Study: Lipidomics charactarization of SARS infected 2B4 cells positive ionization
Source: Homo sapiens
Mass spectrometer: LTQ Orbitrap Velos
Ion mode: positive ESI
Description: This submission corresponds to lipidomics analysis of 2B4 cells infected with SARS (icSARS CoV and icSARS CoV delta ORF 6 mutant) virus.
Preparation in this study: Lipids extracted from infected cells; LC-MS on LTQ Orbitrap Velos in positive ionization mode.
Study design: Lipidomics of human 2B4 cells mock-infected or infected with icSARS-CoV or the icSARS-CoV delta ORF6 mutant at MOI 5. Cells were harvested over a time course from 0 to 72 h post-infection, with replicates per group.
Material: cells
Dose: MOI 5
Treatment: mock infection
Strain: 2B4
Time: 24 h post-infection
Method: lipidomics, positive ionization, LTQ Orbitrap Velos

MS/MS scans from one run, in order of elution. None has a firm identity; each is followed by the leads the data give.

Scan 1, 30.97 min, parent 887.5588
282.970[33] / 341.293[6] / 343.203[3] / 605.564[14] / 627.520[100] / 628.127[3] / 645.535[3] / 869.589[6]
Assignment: Ion C45H85NaO13P+, likely [M+Na]+ of C45H85O13P; structure open. Class: Glycerophospholipids. This scan alone may not settle the call. Estimated probability 0.93.
Annotated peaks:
- 605.564 = C43H73O+

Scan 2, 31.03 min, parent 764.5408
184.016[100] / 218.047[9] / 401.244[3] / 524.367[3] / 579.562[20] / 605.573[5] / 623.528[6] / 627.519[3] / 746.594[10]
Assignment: Probably PS 34:0, C40H78NO10P, as [M+H]+. This scan alone may not settle the call. Estimated probability 0.75.
Annotated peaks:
- 184.016 = C7H7NO3P+

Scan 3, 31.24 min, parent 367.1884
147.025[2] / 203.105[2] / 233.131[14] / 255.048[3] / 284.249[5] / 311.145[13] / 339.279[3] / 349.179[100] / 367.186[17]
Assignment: Ion formula C23H27O4+; adduct and structure open. This scan alone may not settle the call. Estimated probability 0.97.
Annotated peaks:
- 233.131 = C18H17+ (loss of C5H10O4)
- 349.179 = C23H25O3+ (loss of H2O)
- 367.186 = C23H27O4+ (precursor)
